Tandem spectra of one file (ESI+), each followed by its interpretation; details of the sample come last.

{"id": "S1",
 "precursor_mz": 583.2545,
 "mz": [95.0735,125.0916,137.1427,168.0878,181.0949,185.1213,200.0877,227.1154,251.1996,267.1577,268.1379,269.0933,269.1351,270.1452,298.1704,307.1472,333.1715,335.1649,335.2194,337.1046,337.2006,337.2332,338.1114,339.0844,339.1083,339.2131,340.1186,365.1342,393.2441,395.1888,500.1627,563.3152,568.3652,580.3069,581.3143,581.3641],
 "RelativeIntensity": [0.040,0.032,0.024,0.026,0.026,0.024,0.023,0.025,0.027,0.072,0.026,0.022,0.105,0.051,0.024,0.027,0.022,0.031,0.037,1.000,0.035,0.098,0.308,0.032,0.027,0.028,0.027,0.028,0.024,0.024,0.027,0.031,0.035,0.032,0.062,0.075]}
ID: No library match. Tentative formulas, best first: C32H39O10+ (score 0.26, explains 73%). Eluted at 291 s.

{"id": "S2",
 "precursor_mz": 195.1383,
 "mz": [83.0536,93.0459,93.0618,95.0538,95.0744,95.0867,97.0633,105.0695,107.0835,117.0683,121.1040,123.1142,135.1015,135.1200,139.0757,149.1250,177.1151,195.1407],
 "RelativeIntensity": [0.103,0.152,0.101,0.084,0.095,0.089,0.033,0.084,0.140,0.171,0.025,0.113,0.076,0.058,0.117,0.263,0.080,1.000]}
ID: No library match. No confident formula. Mass differences fit C4H8 to 139.0757. Low-mass fragments fit 95.0867 C7H11+. Eluted at 315 s.

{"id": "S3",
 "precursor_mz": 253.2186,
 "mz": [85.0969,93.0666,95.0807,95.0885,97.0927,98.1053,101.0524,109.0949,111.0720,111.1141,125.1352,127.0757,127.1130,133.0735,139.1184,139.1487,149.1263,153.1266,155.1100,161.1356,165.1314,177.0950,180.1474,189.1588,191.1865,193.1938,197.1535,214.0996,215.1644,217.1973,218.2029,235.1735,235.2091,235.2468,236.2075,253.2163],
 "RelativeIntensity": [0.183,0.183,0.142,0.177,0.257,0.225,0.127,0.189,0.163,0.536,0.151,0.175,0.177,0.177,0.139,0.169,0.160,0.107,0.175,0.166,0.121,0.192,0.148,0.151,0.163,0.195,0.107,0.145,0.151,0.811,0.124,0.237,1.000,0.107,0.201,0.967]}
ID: Ion formula C16H29O2+; adduct and structure open. This scan alone may not settle the call. Some main peaks are unassigned, so the spectrum may be mixed. Eluted at 333 s.

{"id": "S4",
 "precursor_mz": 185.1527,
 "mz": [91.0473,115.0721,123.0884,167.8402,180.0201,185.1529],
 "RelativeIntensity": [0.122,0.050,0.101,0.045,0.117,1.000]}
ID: Best ion formula, uncertain: C11H21O2+. Eluted at 345 s.

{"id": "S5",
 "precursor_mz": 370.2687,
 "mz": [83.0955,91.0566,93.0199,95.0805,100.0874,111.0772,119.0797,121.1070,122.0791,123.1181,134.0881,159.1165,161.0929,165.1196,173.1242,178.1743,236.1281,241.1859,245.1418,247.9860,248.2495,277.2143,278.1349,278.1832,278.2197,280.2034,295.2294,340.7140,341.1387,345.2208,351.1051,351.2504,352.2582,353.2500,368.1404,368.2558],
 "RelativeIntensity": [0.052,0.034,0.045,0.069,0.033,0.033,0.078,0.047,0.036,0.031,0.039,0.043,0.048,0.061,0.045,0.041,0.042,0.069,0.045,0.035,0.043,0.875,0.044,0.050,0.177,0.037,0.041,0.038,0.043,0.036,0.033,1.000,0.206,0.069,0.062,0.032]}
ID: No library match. Tentative formulas, best first: C19H36N3O4+ (score 0.59, explains 57%). If right, neutral C19H35N3O4, [M+H]+. If C19H36N3O4+: peaks explained: 352.2582 C19H34N3O3+, 295.2294 C18H31O3+, 161.0929 C6H13N2O3+, 159.1165 C12H15+, 119.0797 C4H11N2O2+, 93.0199 C2H5O4+. Mass differences fit H2O to 352.2582. Eluted at 345 s.

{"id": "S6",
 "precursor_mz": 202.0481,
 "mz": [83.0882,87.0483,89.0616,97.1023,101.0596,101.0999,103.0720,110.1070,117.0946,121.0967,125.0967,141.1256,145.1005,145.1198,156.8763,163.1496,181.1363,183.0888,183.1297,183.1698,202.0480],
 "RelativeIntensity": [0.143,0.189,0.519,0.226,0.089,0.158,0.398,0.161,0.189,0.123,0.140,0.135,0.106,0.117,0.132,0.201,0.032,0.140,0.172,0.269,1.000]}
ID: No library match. No confident formula. Low-mass fragments fit 89.0616 C4H9O2+. Eluted at 374 s.

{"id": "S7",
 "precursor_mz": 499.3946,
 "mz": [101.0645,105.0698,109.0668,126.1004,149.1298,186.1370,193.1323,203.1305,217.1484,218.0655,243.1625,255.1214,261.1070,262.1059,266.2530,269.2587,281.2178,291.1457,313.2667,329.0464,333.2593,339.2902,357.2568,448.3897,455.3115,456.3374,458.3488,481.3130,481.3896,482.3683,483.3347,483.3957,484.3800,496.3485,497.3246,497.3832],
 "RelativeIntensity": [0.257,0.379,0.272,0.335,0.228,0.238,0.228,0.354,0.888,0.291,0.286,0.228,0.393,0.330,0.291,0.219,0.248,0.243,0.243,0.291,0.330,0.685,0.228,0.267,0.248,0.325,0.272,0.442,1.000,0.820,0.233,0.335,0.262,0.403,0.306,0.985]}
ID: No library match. No confident formula. Mass differences fit NH3 to 482.3683. Eluted at 476 s.

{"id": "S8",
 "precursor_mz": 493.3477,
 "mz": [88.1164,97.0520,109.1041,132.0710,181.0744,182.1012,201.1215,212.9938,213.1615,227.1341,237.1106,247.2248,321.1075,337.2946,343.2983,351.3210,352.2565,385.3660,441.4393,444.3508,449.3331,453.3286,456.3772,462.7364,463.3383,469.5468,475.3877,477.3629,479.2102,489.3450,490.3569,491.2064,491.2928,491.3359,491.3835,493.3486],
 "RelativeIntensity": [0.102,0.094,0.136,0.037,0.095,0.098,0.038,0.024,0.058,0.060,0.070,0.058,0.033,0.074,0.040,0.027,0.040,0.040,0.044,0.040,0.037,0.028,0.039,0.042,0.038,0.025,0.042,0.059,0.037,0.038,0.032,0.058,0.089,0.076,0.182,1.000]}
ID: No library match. No confident formula. Mass differences fit CH2O to 463.3383. Eluted at 485 s.

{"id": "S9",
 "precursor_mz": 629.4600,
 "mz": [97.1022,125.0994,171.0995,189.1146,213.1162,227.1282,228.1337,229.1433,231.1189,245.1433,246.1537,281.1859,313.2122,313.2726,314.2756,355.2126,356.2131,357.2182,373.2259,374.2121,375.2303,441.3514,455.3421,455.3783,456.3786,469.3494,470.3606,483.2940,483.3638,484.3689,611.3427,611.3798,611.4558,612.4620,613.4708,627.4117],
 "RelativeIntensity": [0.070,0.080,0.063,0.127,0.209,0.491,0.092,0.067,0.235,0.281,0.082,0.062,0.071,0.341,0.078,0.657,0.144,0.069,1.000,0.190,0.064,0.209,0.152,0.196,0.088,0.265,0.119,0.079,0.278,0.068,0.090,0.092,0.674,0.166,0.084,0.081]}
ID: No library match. No confident formula. Mass differences fit H2O to 611.4558. Low-mass fragments fit 97.1022 C7H13+. Eluted at 487 s.

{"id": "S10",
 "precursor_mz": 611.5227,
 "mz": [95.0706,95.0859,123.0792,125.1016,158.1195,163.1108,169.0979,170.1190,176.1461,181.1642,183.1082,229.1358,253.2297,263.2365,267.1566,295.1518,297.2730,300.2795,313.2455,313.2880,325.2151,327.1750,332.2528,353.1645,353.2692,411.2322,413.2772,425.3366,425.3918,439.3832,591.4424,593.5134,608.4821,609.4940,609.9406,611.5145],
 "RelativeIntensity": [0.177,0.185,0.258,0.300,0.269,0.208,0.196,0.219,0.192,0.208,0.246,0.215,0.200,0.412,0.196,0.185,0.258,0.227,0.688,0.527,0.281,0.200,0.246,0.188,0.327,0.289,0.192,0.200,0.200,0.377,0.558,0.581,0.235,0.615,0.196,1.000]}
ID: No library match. No confident formula. Mass differences fit H2O to 593.5134. Eluted at 541 s.

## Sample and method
Source given for the study: environmental samples
Instrument: maXis
Material: soil swab near human cadaver
Setting: semi-arid steppe facility
Method: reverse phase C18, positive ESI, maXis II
Treatment: cadaver decomposition
Project: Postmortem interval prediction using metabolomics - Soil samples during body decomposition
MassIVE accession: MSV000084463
